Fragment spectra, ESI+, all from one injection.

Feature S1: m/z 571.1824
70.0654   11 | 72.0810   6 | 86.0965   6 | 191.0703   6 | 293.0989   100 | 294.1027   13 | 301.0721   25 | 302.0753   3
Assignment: By mass alone: 86.0965 C5H12N+, 72.0810 C4H10N+, 70.0654 C4H8N+. No formula scored well. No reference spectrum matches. RT 2.1 min.

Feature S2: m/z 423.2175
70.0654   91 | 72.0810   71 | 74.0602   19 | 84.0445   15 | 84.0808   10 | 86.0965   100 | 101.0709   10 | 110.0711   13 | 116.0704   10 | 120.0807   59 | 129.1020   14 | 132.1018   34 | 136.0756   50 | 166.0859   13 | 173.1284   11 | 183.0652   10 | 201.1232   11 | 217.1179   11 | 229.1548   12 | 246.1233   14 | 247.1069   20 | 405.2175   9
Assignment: By mass alone: 120.0807 C8H10N+, 116.0704 C5H10NO2+, 101.0709 C4H9N2O+, 86.0965 C5H12N+, 84.0808 C5H10N+, 84.0445 C4H6NO+, 74.0602 C3H8NO+, 72.0810 C4H10N+, 70.0654 C4H8N+. Often a marker: 120.0807 (phenylalanine immonium), 86.0965 (leucine or isoleucine immonium), 84.0445 (glutamate or glutamine fragment); isomers are possible. No formula scored well. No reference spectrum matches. RT 2.0 min.

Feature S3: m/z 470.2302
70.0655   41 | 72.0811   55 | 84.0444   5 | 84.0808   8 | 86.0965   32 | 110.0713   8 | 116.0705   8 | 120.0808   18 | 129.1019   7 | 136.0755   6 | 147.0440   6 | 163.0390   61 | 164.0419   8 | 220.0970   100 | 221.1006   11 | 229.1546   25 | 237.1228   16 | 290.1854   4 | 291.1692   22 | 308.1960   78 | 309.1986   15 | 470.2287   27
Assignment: [M+H]+ of C25H31N3O6; a weak lead is NCCCCN(CCCNC(=O)C=Cc1ccc(O)c(O)c1)C(=O)C=Cc1ccc(O)c(O)c1 or something close to it. RT 2.2 min.
Ranked candidates for C25H31N3O6 [M+H]+: NCCCCN(CCCNC(=O)C=Cc1ccc(O)c(O)c1)C(=O)C=Cc1ccc(O)c(O)c1: 0.11; NCCCCNCCCN(C(=O)C=Cc1ccc(O)c(O)c1)C(=O)C=Cc1ccc(O)c(O)c1: 0.04; NCCCN(CCCCNC(=O)C=Cc1ccc(O)c(O)c1)C(=O)C=Cc1ccc(O)c(O)c1: 0.03; other: 0.82
Peaks: 70.0655 C4H8N+; 72.0811 C4H10N+; 84.0444 C4H6NO+; 84.0808 C5H10N+; 86.0965 C5H12N+; 110.0713 C5H8N3+; 116.0705 C5H10NO2+; 120.0808 C8H10N+; 129.1019 C6H13N2O+; 136.0755 C8H10NO+; 147.0440 C9H7O2+; 163.0390 C9H7O3+; 220.0970 C12H14NO3+; 229.1546 C11H21N2O3+; 237.1228 C12H17N2O3+; 290.1854 C16H24N3O2+; 291.1692 C16H23N2O3+; 308.1960 C16H26N3O3+; 470.2287 precursor

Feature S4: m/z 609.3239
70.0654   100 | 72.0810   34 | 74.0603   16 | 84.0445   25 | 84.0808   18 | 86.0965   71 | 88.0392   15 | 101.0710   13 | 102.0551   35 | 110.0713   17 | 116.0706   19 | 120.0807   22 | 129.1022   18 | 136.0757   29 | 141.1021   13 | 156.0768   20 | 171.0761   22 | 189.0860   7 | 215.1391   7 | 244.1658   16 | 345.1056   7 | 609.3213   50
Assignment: By mass alone: 120.0807 C8H10N+, 116.0706 C5H10NO2+, 102.0551 C4H8NO2+, 101.0710 C4H9N2O+, 88.0392 C3H6NO2+, 86.0965 C5H12N+, 84.0808 C5H10N+, 84.0445 C4H6NO+, 74.0603 C3H8NO+, 72.0810 C4H10N+, 70.0654 C4H8N+. Often a marker: 120.0807 (phenylalanine immonium), 86.0965 (leucine or isoleucine immonium), 84.0808 (lysine or pipecolate immonium); isomers are possible. No formula scored well. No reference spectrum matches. RT 1.9 min.

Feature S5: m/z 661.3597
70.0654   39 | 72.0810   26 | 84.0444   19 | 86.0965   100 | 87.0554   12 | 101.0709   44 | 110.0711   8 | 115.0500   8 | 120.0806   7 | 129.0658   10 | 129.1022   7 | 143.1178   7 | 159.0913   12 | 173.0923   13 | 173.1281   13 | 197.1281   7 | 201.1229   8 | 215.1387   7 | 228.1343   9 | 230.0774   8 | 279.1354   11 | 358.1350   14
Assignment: By mass alone: 159.0913 C10H11N2+, 120.0806 C8H10N+, 101.0709 C4H9N2O+, 87.0554 C3H7N2O+, 86.0965 C5H12N+, 84.0444 C4H6NO+, 72.0810 C4H10N+, 70.0654 C4H8N+. Often a marker: 84.0444 (glutamate or glutamine fragment), 70.0654 (proline immonium); isomers are possible. No formula scored well. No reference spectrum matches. RT 2.2 min.

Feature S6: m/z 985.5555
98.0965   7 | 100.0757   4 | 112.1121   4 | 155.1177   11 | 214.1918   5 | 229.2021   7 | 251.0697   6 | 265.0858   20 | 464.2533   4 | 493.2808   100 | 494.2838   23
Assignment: Best ion formula, uncertain: C56H73N8O8+. RT 2.2 min.
Peaks: 98.0965 C6H12N+; 100.0757 C5H10NO+; 155.1177 C8H15N2O+; 214.1918 C11H24N3O+; 229.2021 C11H25N4O+; 251.0697 C16H11O3+

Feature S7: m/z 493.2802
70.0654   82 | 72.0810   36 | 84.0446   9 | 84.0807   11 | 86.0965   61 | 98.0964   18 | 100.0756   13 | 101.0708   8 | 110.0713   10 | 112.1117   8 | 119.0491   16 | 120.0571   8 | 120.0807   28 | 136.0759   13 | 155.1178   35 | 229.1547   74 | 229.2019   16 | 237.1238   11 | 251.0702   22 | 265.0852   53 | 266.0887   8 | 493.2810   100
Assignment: [M+H]+ of C28H36N4O4; a weak lead is O=C1C2c3cc(ccc3OC2c2ccc(O)cc2)C2CC(O)=NCCCN1CCCCNCCCN2 or something close to it. Class: 2-arylbenzofuran flavonoids. This scan alone may not settle the call. RT 2.3 min.
Ranked candidates for C28H36N4O4 [M+H]+: O=C1C2c3cc(ccc3OC2c2ccc(O)cc2)C2CC(O)=NCCCN1CCCCNCCCN2: 0.30; O=C1CC2NCCCCNCCCN(CCCN1)C(=O)C1c3cc2ccc3OC1c1ccc(O)cc1: 0.07; O=C1CC2NCCCNCCCCN(CCCN1)C(=O)C=Cc1ccc(O)c(c1)Oc1ccc2cc1: 0.06; O=C1CC2NCCCNCCCCN(CCCN1)C(=O)C1c3c(cccc32)OC1c1ccc(O)cc1: 0.05; other: 0.52
Peaks: 70.0654 C4H8N+; 72.0810 C4H10N+; 84.0446 C4H6NO+; 84.0807 C5H10N+; 86.0965 C5H12N+; 98.0964 C6H12N+; 100.0756 C5H10NO+; 101.0708 C4H9N2O+; 110.0713 C5H8N3+; 112.1117 C7H14N+; 119.0491 C8H7O+; 120.0807 C8H10N+; 136.0759 C8H10NO+; 155.1178 C8H15N2O+; 229.1547 C11H21N2O3+; 229.2019 C11H25N4O+; 237.1238 C12H17N2O3+; 251.0702 C16H11O3+; 265.0852 C17H13O3+; 493.2810 precursor

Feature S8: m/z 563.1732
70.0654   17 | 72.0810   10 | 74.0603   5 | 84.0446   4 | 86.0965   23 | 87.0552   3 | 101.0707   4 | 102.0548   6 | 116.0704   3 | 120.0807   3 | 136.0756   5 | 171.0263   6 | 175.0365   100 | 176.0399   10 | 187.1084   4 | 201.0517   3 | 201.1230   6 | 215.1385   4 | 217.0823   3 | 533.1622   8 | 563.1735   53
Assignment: By mass alone: 102.0548 C4H8NO2+, 86.0965 C5H12N+, 74.0603 C3H8NO+, 72.0810 C4H10N+, 70.0654 C4H8N+. Often a marker: 86.0965 (leucine or isoleucine immonium), 70.0654 (proline immonium); isomers are possible. No formula scored well. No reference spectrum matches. RT 2.0 min.

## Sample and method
Species: Mus musculus
Mass spectrometer: Q Exactive
Study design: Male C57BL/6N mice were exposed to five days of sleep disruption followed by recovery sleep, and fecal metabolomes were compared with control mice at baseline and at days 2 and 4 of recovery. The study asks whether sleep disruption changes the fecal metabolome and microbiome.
Run details: strain: C57BL/6N; material: feces; method: C18 UHPLC, Q Exactive, positive mode
Project: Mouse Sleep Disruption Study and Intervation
Keywords: Sleep Disruption
